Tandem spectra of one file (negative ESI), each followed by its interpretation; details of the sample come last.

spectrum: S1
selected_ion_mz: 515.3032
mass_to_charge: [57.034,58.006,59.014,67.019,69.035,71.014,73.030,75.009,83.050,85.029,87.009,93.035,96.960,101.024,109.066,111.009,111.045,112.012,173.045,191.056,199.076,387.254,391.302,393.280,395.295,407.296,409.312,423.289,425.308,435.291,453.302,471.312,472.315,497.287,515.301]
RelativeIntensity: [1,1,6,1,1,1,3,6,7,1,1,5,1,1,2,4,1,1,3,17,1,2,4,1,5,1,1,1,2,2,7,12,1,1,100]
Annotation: Small ions: 111.045 C6H7O2-, 111.009 C5H3O3-, 109.066 C7H9O-, 101.024 C4H5O3-, 93.035 C6H5O-, 87.009 C3H3O3-, 85.029 C4H5O2-, 83.050 C5H7O-, 75.009 C2H3O3-, 73.030 C3H5O2-, 71.014 C3H3O2-, 59.014 C2H3O2-. Often a marker: 93.035 (phenolate); isomers are possible. Energy setting: 27.5.

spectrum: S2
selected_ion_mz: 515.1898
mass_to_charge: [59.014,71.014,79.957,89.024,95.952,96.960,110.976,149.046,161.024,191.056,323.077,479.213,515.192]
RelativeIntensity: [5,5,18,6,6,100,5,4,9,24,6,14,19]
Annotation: Mass differences fit HCl to 479.213. Small ions: 89.024 C3H5O3-. Energy setting: 27.5.

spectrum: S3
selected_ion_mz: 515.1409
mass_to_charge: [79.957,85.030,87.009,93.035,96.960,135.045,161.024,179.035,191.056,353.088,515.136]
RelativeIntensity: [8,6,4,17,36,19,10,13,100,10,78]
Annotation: Small ions: 93.035 C6H5O-, 85.030 C4H5O2-. Often a marker: 93.035 (phenolate); isomers are possible. Energy setting: 27.5.

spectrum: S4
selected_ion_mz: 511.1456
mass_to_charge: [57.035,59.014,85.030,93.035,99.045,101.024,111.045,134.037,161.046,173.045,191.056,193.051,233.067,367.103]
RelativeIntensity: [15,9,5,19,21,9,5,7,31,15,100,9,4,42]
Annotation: [M-H]- of C23H28O13; a weak lead is COc1cc(C=CC(=O)OC2CC(O)(C(=O)O)CC(O)C2OC(=O)CC(C)(O)CC(=O)O)ccc1O or something close to it. Confidence 0.52. Energy setting: 27.5.
Peaks: 57.035: C3H5O-; 59.014: C2H3O2-; 85.030: C4H5O2-; 93.035: C6H5O-; 99.045: C5H7O2-; 101.024: C4H5O3-; 111.045: C6H7O2-; 161.046: C6H9O5-; 173.045: C7H9O5-; 191.056: C7H11O6-; 193.051: C10H9O4-; 233.067: C9H13O7-; 367.103: C17H19O9-

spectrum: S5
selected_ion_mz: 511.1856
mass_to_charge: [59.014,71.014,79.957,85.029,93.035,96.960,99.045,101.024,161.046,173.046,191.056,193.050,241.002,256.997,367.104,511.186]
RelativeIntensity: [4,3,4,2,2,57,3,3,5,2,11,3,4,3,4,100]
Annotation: Ion C21H35O12S-, likely [M-H]- of C21H36O12S; structure open. Confidence 0.81. Energy setting: 27.5.
Peaks: 59.014: C2H3O2-; 71.014: C3H3O2-; 85.029: C4H5O2-; 93.035: C6H5O-; 96.960: HO4S-; 99.045: C5H7O2-; 101.024: C4H5O3-; 161.046: C6H9O5-; 173.046: C7H9O5-; 191.056: C7H11O6-; 193.050: C10H9O4-; 241.002: C6H9O8S-; 511.186: C21H35O12S- precursor

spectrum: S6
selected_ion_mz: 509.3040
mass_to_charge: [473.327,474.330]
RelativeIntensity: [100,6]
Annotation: Tentative composition C29H46ClO5-. Energy setting: 27.5.

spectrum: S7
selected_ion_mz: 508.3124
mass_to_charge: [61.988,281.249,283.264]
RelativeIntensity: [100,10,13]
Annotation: Ranked ion formulas (unconfirmed): C24H46NO10- (score 0.81, explains 83%). If C24H46NO10-: main product ions: 283.264 C18H35O2-, 281.249 C18H33O2-. Energy setting: 27.5.

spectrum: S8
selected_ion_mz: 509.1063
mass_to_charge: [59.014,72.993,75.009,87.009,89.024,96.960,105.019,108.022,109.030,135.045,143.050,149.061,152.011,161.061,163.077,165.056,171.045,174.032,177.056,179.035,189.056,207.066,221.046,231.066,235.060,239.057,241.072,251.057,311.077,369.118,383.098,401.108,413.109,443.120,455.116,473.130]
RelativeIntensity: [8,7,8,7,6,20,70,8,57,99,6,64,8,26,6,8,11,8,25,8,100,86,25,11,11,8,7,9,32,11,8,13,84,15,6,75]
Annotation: Ion C20H26ClO13-, likely [M+Cl]- of C20H26O13; structure open. Confidence 0.85. Energy setting: 27.5.
Peaks: 59.014: C2H3O2-; 72.993: C2HO3-; 75.009: C2H3O3-; 87.009: C3H3O3-; 89.024: C3H5O3-; 105.019: C3H5O4-; 109.030: C6H5O2-; 135.045: C8H7O2-; 143.050: C10H7O-; 149.061: C9H9O2-; 161.061: C10H9O2-; 163.077: C10H11O2-; 165.056: C9H9O3-; 171.045: C11H7O2-; 177.056: C10H9O3-; 179.035: C9H7O4-; 189.056: C11H9O3-; 207.066: C11H11O4-; 221.046: C11H9O5-; 231.066: C7H16ClO6-; 239.057: C11H11O6-; 241.072: C11H13O6-; 251.057: C12H11O6-; 311.077: C14H15O8-; 413.109: C18H21O11- loss of C2H5ClO2; 443.120: C19H23O12- loss of CH3ClO; 473.130: C20H25O13- loss of HCl

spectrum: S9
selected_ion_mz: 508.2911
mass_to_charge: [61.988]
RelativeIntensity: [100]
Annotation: Tentative composition C27H42NO8-. Confidence 0.75. Energy setting: 27.5.

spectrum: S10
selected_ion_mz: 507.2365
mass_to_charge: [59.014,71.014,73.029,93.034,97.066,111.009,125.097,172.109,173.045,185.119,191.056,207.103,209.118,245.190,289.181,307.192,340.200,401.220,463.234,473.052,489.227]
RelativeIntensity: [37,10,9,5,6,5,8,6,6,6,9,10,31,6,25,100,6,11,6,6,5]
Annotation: Ranked ion formulas (unconfirmed): C26H31N6O5- (score 0.22, explains 85%). Small ions: 172.109 C7H14N3O2-, 125.097 C8H13O-, 97.066 C6H9O-, 73.029 C3H5O2-, 71.014 C3H3O2-, 59.014 C2H3O2-. Energy setting: 27.5.

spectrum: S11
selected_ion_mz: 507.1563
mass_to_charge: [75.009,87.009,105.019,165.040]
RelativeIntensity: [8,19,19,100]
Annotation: Small ions: 105.019 C3H5O4-, 87.009 C3H3O3-, 75.009 C2H3O3-. Energy setting: 27.5.

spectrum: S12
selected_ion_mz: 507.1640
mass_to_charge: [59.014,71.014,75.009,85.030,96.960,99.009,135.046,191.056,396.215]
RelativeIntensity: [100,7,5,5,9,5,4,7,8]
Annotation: Tentative composition C22H32ClO11-. Confidence 0.57. Energy setting: 27.5.
Peaks: 59.014: C2H3O2-; 71.014: C3H3O2-; 75.009: C2H3O3-; 85.030: C4H5O2-; 99.009: C4H3O3-; 135.046: C8H7O2-; 191.056: C7H11O6-

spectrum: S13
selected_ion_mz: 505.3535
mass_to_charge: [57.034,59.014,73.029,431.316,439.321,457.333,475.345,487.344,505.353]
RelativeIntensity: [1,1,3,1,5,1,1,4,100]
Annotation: The ion is C30H49O6-. Class: Prenol lipids. Confidence 1.00. Energy setting: 27.5.
Peaks: 57.034: C3H5O-; 59.014: C2H3O2-; 73.029: C3H5O2-; 457.333: C29H45O4- loss of CH4O2; 475.345: C29H47O5- loss of CH2O; 487.344: C30H47O5- loss of H2O; 505.353: C30H49O6- precursor

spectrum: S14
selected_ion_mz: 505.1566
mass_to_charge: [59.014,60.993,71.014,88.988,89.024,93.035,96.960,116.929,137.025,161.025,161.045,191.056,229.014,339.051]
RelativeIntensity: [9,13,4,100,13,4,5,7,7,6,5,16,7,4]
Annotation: Small ions: 89.024 C3H5O3-, 59.014 C2H3O2-. Energy setting: 27.5.

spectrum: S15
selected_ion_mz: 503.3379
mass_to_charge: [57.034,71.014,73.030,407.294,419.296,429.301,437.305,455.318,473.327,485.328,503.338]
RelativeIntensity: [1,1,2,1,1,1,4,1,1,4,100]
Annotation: The ion is C30H47O6-. Confidence 1.00. Energy setting: 27.5.
Peaks: 57.034: C3H5O-; 71.014: C3H3O2-; 73.030: C3H5O2-; 419.296: C29H39O2- loss of CH8O4; 429.301: C27H41O4- loss of C3H6O2; 455.318: C29H43O4- loss of CH4O2; 473.327: C29H45O5- loss of CH2O; 485.328: C30H45O5- loss of H2O; 503.338: C30H47O6- precursor

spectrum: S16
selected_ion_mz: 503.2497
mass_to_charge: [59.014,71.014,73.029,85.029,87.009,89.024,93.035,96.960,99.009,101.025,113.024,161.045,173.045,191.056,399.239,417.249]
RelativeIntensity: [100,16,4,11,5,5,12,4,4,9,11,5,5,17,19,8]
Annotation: Tentative composition C24H39O11-. Confidence 0.63. Energy setting: 27.5.
Peaks: 59.014: C2H3O2-; 71.014: C3H3O2-; 73.029: C3H5O2-; 85.029: C4H5O2-; 87.009: C3H3O3-; 89.024: C3H5O3-; 93.035: C6H5O-; 99.009: C4H3O3-; 101.025: C4H5O3-; 113.024: C5H5O3-; 161.045: C6H9O5-; 173.045: C7H9O5-; 191.056: C7H11O6-; 399.239: C21H35O7-

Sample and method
Organism listed for the study: Gardenia jasminoides
Mass spectrometer: Q Exactive
Title: Reference metabolome of Gardenia jasminoides, several tissues, redundant spectra removed
